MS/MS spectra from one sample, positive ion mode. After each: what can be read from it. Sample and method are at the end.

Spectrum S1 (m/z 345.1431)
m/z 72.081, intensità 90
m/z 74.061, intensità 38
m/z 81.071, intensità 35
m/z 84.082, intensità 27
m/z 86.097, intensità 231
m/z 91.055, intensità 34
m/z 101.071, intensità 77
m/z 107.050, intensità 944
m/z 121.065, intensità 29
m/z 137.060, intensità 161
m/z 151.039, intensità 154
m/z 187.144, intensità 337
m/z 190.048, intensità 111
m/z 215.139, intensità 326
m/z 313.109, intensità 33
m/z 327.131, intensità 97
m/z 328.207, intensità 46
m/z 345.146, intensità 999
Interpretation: Tentative composition C16H22N2NaO5+. This ion alone may not settle the call. RT = 8.6 min.
Peak formulas, by exact mass: 345.146 precursor; 215.139 C10H19N2O3+; 190.048 C8H9NNaO3+; 187.144 C9H19N2O2+; 151.039 C8H7O3+; 137.060 C8H9O2+; 107.050 C7H7O+; 101.071 C4H9N2O+; 86.097 C5H12N+; 72.081 C4H10N+

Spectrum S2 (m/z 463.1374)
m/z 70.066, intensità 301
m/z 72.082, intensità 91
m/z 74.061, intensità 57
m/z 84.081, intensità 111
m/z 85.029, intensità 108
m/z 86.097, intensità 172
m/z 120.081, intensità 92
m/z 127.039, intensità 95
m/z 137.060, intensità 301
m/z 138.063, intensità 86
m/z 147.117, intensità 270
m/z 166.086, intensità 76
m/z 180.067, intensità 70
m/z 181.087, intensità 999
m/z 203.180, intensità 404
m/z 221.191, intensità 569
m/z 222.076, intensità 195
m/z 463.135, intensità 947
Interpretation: Low-mass fragments fit 147.117 C11H15+, 127.039 C6H7O3+, 120.081 C8H10N+, 86.097 C5H12N+, 85.029 C4H5O2+, 84.081 C5H10N+, 74.061 C3H8NO+, 72.082 C4H10N+, 70.066 C4H8N+. Commonly read as 86.097 (leucine or isoleucine immonium), 70.066 (proline immonium), though other structures fit. Formula: undetermined. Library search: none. RT = 8.4 min

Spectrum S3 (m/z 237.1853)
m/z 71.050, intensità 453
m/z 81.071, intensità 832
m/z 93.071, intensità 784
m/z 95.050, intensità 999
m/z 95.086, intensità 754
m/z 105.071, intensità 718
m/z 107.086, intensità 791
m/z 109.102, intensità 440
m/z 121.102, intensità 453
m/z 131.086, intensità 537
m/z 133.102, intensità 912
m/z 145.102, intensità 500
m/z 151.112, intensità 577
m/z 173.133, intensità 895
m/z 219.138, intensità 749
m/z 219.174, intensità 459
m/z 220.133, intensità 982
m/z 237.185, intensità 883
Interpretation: Precursor loses H2O to 219.174. Low-mass fragments fit 151.112 C10H15O+, 133.102 C10H13+, 121.102 C9H13+, 109.102 C8H13+, 107.086 C8H11+, 105.071 C8H9+, 95.086 C7H11+, 95.050 C6H7O+, 93.071 C7H9+, 81.071 C6H9+, 71.050 C4H7O+. Formula: undetermined. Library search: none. RT = 8.5 min

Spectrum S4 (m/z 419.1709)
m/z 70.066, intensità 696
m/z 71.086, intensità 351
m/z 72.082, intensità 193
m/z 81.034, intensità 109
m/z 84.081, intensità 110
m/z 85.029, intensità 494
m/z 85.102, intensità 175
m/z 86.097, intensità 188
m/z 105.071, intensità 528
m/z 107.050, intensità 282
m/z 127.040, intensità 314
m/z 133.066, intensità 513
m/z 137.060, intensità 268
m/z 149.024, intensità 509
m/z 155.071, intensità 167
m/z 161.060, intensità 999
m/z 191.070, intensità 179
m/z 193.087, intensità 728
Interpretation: Low-mass fragments fit 127.040 C6H7O3+, 107.050 C7H7O+, 105.071 C8H9+, 86.097 C5H12N+, 85.102 C6H13+, 85.029 C4H5O2+, 84.081 C5H10N+, 81.034 C5H5O+, 72.082 C4H10N+. Commonly read as 86.097 (leucine or isoleucine immonium), though other structures fit. Formula: undetermined. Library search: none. RT = 8.6 min

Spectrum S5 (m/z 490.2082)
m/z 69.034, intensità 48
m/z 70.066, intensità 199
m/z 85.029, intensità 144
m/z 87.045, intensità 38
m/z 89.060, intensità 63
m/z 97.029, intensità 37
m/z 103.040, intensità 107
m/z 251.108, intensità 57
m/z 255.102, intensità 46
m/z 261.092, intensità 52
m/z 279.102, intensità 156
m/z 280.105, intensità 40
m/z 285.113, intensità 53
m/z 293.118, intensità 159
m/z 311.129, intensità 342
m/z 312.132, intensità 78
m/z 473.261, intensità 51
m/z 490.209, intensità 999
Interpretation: Tentative composition C25H32NO9+. RT = 8.5 min.
Peak formulas, by exact mass: 490.209 precursor; 311.129 C19H19O4+; 293.118 C19H17O3+; 285.113 C17H17O4+; 279.102 C18H15O3+; 261.092 C18H13O2+; 251.108 C17H15O2+; 103.040 C4H7O3+; 97.029 C5H5O2+; 89.060 C4H9O2+; 87.045 C4H7O2+; 85.029 C4H5O2+; 70.066 C4H8N+; 69.034 C4H5O+

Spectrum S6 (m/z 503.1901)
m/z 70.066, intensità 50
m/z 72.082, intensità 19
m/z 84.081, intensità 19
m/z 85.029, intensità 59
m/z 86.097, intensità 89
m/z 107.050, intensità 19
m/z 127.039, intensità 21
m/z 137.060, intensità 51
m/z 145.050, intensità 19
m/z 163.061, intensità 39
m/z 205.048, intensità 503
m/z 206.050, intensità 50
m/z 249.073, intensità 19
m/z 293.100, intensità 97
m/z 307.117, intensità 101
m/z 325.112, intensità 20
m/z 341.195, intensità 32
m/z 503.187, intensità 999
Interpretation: Low-mass fragments fit 86.097 C5H12N+, 85.029 C4H5O2+, 70.066 C4H8N+. Commonly read as 86.097 (leucine or isoleucine immonium), though other structures fit. Formula: undetermined. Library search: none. RT = 8.6 min

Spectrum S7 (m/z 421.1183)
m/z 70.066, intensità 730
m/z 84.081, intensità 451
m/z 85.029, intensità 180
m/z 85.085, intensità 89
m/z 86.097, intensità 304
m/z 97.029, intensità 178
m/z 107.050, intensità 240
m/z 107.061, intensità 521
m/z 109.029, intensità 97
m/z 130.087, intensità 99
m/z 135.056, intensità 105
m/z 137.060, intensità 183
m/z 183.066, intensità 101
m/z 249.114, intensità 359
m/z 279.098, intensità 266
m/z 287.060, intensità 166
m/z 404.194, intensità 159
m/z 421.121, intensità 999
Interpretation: Low-mass fragments fit 130.087 C6H12NO2+, 109.029 C6H5O2+, 107.061 C6H7N2+, 107.050 C7H7O+, 97.029 C5H5O2+, 86.097 C5H12N+, 85.029 C4H5O2+, 84.081 C5H10N+. Commonly read as 86.097 (leucine or isoleucine immonium), 84.081 (lysine or pipecolate immonium), though other structures fit. Formula: undetermined. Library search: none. RT = 8.5 min

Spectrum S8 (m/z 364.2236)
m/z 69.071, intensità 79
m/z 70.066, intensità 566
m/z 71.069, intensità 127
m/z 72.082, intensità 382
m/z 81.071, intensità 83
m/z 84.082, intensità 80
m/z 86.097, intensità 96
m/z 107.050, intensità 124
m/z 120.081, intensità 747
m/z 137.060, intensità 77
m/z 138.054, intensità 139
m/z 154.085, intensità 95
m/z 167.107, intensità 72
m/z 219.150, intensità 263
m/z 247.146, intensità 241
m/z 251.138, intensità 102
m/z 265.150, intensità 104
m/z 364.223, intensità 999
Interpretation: Candidate ion formulas, none certain: C19H30N3O4+ (score 0.54, explains 71%). If right, neutral C19H29N3O4, [M+H]+. If C19H30N3O4+: assigned ions: 247.146 C14H19N2O2+, 219.150 C13H19N2O+, 137.060 C8H9O2+, 120.081 C8H10N+, 107.050 C7H7O+, 86.097 C5H12N+, 84.082 C5H10N+, 81.071 C6H9+, 72.082 C4H10N+, 70.066 C4H8N+, 69.071 C5H9+. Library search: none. RT = 8.5 min

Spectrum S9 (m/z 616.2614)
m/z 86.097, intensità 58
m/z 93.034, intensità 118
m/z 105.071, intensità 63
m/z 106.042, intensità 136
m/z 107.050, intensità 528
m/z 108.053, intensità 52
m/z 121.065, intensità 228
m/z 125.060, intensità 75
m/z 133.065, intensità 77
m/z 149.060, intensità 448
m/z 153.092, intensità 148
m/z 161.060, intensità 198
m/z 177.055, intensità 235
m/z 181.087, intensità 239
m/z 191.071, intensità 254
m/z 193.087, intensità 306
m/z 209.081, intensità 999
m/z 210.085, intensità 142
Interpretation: [M+NH4]+ of C28H38O14; a weak lead is COc1cc(C=CCO)cc(OC)c1OC(CO)C(O)c1cc(OC)c(OC2OC(CO)C(O)C(O)C2O)c(OC)c1 or something close to it. RT = 8.5 min.
Peak formulas, by exact mass: 209.081 C11H13O4+; 193.087 C11H13O3+; 191.071 C11H11O3+; 181.087 C10H13O3+; 177.055 C10H9O3+; 161.060 C10H9O2+; 153.092 C9H13O2+; 149.060 C9H9O2+; 133.065 C9H9O+; 125.060 C7H9O2+; 121.065 C8H9O+; 107.050 C7H7O+; 106.042 C7H6O+•; 105.071 C8H9+; 93.034 C6H5O+

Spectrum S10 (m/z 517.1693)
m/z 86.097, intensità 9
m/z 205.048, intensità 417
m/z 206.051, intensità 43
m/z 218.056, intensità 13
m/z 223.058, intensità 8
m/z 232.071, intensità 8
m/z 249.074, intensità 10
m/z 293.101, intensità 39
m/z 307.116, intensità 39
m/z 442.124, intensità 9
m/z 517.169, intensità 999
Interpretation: Likely formula C24H30O11 ([M+Na]+, ion C24H30NaO11+). RT = 8.6 min.
Peak formulas, by exact mass: 517.169 precursor; 307.116 C14H20NaO6+; 293.101 C13H18NaO6+; 205.048 C9H10NaO4+

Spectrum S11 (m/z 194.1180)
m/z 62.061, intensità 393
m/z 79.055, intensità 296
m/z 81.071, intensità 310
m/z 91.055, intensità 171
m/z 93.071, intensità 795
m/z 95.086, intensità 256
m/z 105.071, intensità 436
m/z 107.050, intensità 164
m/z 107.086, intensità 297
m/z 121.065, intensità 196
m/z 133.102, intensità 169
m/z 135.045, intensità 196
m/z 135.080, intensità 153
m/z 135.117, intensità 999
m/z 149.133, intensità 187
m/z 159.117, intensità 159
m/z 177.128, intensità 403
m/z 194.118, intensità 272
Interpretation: Likely formula C11H15NO2 ([M+H]+, ion C11H16NO2+). RT = 8.4 min.
Peak formulas, by exact mass: 194.118 precursor; 135.117 C10H15+ (loss of CHNO2); 135.080 C9H11O+ (loss of C2H5NO); 135.045 C8H7O2+ (loss of C3H9N); 133.102 C10H13+ (loss of CH3NO2); 121.065 C8H9O+ (loss of C3H7NO); 107.086 C8H11+ (loss of C3H5NO2); 107.050 C7H7O+ (loss of C4H9NO); 105.071 C8H9+ (loss of C3H7NO2); 95.086 C7H11+ (loss of C4H5NO2); 93.071 C7H9+; 91.055 C7H7+; 81.071 C6H9+; 79.055 C6H7+; 62.061 C2H8NO+

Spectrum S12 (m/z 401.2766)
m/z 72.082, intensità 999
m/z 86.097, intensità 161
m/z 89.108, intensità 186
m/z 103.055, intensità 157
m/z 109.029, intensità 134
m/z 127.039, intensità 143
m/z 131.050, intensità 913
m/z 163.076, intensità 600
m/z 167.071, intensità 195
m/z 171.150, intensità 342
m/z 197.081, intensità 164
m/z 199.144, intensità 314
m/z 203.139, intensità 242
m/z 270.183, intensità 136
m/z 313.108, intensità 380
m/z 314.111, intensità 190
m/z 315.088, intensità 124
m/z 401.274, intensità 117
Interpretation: Tentative composition C19H37N4O5+. The call may need more than this one scan. RT = 8.5 min.
Peak formulas, by exact mass: 401.274 precursor; 270.183 C13H24N3O3+; 199.144 C10H19N2O2+; 197.081 C10H13O4+; 171.150 C9H19N2O+; 167.071 C9H11O3+; 163.076 C10H11O2+; 131.050 C9H7O+; 127.039 C6H7O3+; 109.029 C6H5O2+; 103.055 C8H7+; 89.108 C4H13N2+; 86.097 C5H12N+; 72.082 C4H10N+

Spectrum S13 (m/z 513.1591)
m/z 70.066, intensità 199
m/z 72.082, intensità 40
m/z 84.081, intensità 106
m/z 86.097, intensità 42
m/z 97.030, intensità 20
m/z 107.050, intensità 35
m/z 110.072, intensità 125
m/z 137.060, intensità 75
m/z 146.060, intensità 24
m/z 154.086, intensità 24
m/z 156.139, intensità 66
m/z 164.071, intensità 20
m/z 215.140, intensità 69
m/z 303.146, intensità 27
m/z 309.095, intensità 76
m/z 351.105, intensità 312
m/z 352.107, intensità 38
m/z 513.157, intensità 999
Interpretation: Low-mass fragments fit 110.072 C5H8N3+, 107.050 C7H7O+, 86.097 C5H12N+, 84.081 C5H10N+, 72.082 C4H10N+, 70.066 C4H8N+. Commonly read as 110.072 (histidine immonium), 84.081 (lysine or pipecolate immonium), 70.066 (proline immonium), though other structures fit. Formula: undetermined. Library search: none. RT = 8.6 min

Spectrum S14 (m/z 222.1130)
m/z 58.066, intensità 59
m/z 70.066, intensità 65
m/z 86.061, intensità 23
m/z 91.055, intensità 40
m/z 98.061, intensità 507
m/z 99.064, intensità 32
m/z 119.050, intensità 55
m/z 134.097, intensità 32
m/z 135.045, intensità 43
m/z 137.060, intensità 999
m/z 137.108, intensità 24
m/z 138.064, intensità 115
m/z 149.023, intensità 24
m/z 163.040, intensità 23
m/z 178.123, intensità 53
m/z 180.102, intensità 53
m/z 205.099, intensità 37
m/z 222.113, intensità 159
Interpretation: Likely formula C12H15NO3 ([M+H]+, ion C12H16NO3+). RT = 8.5 min.
Peak formulas, by exact mass: 222.113 precursor; 180.102 C10H14NO2+ (loss of C2H2O); 178.123 C11H16NO+ (loss of CO2); 137.060 C8H9O2+ (loss of C4H7NO); 135.045 C8H7O2+ (loss of C4H9NO); 119.050 C8H7O+; 98.061 C5H8NO+; 91.055 C7H7+; 70.066 C4H8N+; 58.066 C3H8N+

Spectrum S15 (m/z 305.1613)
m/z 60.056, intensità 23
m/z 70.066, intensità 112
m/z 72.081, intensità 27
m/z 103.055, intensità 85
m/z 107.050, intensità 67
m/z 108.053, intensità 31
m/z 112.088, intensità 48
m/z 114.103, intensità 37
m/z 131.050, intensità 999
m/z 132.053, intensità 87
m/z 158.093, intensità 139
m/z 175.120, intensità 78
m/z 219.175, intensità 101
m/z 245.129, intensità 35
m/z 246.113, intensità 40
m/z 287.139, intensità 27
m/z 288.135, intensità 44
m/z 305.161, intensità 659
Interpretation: Tentatively N=C(N)NCCCC(NC(=O)C=Cc1ccccc1)C(=O)O (C15H20N4O3, [M+H]+). Likely class: Carboxylic acids and derivatives. RT = 8.4 min.
Peak formulas, by exact mass: 305.161 precursor; 288.135 C15H18N3O3+ (loss of NH3); 246.113 C14H16NO3+ (loss of CH5N3); 175.120 C6H15N4O2+; 158.093 C6H12N3O2+; 131.050 C9H7O+; 112.088 C5H10N3+; 107.050 C7H7O+; 103.055 C8H7+; 70.066 C4H8N+
Candidates for C15H20N4O3 [M+H]+, with the chance of each: N=C(N)NCCCC(NC(=O)C=Cc1ccccc1)C(=O)O, p=0.64; not listed, p=0.36

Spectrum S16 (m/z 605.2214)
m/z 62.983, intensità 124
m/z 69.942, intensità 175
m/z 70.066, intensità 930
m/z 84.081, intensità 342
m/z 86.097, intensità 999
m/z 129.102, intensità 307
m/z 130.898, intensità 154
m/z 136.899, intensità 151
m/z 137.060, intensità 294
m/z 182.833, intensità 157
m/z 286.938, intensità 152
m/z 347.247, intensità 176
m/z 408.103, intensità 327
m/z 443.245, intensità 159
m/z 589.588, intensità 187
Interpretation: Low-mass fragments fit 86.097 C5H12N+, 84.081 C5H10N+, 70.066 C4H8N+. Commonly read as 86.097 (leucine or isoleucine immonium), 84.081 (lysine or pipecolate immonium), 70.066 (proline immonium), though other structures fit. Formula: undetermined. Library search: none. RT = 8.5 min

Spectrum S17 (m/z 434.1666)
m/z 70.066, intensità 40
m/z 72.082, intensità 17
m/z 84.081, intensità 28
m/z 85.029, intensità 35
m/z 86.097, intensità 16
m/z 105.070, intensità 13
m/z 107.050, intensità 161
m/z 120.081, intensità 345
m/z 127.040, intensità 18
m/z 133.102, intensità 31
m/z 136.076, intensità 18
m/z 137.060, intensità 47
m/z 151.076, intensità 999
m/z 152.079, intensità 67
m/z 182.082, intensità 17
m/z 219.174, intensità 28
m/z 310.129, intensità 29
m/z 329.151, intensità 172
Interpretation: Low-mass fragments fit 120.081 C8H10N+, 107.050 C7H7O+. Commonly read as 120.081 (phenylalanine immonium), though other structures fit. Formula: undetermined. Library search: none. RT = 8.4 min

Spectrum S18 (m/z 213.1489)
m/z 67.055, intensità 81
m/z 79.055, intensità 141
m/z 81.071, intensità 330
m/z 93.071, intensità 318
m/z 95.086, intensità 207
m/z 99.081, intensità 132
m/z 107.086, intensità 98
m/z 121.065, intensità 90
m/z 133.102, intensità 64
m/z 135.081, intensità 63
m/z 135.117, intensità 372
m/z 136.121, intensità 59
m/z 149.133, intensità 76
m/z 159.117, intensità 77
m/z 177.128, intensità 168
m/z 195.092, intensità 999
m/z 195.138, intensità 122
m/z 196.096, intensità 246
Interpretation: Likely formula C12H20O3 ([M+H]+, ion C12H21O3+). RT = 8.5 min.
Peak formulas, by exact mass: 195.138 C12H19O2+ (loss of H2O); 177.128 C12H17O+ (loss of 2 H2O); 159.117 C12H15+ (loss of 3 H2O); 149.133 C11H17+ (loss of CH2O2 + H2O); 135.117 C10H15+ (loss of C2H6O3); 135.081 C9H11O+ (loss of C3H10O2); 133.102 C10H13+ (loss of C2H8O3); 107.086 C8H11+; 99.081 C6H11O+; 95.086 C7H11+; 93.071 C7H9+; 81.071 C6H9+; 79.055 C6H7+; 67.055 C5H7+

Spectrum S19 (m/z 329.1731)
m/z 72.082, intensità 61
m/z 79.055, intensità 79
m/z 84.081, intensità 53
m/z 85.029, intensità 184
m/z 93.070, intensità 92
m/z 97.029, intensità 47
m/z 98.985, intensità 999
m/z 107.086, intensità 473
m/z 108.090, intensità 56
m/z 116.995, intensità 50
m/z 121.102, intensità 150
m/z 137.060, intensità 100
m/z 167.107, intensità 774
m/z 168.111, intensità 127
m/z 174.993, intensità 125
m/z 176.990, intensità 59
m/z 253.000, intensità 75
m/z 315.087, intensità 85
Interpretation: Low-mass fragments fit 121.102 C9H13+, 107.086 C8H11+, 93.070 C7H9+, 85.029 C4H5O2+, 84.081 C5H10N+, 79.055 C6H7+, 72.082 C4H10N+. Candidate ion formulas, none certain: C13H30O7P+ (score 0.34, explains 70%); C18H26NaO4+ (score 0.10, explains 70%). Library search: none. RT = 8.5 min

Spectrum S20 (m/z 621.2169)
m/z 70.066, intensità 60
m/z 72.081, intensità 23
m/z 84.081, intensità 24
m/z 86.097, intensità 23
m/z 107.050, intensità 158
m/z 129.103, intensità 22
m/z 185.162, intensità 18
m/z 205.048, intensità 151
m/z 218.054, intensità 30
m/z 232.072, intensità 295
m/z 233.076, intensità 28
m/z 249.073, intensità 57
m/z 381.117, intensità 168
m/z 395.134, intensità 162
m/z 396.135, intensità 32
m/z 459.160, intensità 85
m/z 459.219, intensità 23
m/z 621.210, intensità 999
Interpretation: Low-mass fragments fit 129.103 C6H13N2O+, 107.050 C7H7O+, 86.097 C5H12N+, 84.081 C5H10N+, 72.081 C4H10N+, 70.066 C4H8N+. Commonly read as 70.066 (proline immonium), though other structures fit. Formula: undetermined. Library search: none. RT = 8.5 min

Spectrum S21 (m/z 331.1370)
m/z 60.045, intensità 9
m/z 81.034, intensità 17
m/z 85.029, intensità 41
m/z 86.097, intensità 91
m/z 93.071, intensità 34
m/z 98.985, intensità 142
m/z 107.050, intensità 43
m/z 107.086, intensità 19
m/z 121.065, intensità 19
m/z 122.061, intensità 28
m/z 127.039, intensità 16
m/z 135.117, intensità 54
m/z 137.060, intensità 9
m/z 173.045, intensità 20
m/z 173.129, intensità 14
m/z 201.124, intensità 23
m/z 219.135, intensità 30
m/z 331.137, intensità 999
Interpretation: Low-mass fragments fit 173.129 C8H17N2O2+, 127.039 C6H7O3+, 122.061 C7H8NO+, 121.065 C8H9O+, 107.086 C8H11+, 107.050 C7H7O+, 93.071 C7H9+, 86.097 C5H12N+, 85.029 C4H5O2+, 81.034 C5H5O+. Commonly read as 86.097 (leucine or isoleucine immonium), though other structures fit. Formula: undetermined. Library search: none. RT = 8.5 min

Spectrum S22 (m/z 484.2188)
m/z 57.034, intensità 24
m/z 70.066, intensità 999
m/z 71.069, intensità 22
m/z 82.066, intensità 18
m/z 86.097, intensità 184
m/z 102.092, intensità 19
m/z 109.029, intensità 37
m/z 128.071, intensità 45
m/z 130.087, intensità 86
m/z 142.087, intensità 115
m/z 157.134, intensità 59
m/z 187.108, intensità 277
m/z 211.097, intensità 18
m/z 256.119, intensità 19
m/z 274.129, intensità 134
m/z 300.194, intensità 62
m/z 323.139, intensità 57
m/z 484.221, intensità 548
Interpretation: Low-mass fragments fit 157.134 C8H17N2O+, 142.087 C7H12NO2+, 130.087 C6H12NO2+, 86.097 C5H12N+. Commonly read as 86.097 (leucine or isoleucine immonium), though other structures fit. Formula: undetermined. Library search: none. RT = 8.6 min

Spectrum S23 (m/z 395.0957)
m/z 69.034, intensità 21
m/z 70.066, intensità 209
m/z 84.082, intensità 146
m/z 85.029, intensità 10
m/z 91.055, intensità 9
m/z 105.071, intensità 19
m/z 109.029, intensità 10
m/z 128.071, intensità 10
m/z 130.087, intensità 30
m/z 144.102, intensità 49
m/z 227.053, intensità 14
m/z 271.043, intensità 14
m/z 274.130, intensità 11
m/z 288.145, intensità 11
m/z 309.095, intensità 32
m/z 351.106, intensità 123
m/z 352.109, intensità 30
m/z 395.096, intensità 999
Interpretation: Precursor loses CO2 to 351.106. Low-mass fragments fit 144.102 C7H14NO2+, 130.087 C6H12NO2+, 105.071 C8H9+, 84.082 C5H10N+. Commonly read as 84.082 (lysine or pipecolate immonium), though other structures fit. Formula: undetermined. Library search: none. RT = 8.6 min

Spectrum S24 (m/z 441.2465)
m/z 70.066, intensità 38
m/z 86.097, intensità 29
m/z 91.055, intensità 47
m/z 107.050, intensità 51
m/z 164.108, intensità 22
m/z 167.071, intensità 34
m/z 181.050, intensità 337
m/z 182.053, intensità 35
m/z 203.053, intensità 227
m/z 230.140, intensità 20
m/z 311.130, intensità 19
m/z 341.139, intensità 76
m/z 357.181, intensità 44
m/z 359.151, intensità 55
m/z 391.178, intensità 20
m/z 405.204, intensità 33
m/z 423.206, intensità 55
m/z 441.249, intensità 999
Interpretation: Low-mass fragments fit 164.108 C10H14NO+, 107.050 C7H7O+, 91.055 C7H7+, 86.097 C5H12N+, 70.066 C4H8N+. Formula: undetermined. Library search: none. RT = 8.4 min

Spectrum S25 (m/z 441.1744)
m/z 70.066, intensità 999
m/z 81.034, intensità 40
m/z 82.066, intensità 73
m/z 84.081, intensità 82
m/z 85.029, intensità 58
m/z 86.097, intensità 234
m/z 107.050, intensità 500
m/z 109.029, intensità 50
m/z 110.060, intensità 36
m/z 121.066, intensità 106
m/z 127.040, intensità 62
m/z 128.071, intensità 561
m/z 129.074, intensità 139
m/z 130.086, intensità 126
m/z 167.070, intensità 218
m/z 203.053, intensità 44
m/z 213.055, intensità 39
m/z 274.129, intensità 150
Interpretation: Low-mass fragments fit 128.071 C6H10NO2+, 127.040 C6H7O3+, 121.066 C8H9O+, 107.050 C7H7O+, 85.029 C4H5O2+, 84.081 C5H10N+, 82.066 C5H8N+. Formula: undetermined. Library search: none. RT = 8.6 min

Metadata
Organism: Cyrtopodium glutiniferum
Instrument: Q Exactive Plus
Study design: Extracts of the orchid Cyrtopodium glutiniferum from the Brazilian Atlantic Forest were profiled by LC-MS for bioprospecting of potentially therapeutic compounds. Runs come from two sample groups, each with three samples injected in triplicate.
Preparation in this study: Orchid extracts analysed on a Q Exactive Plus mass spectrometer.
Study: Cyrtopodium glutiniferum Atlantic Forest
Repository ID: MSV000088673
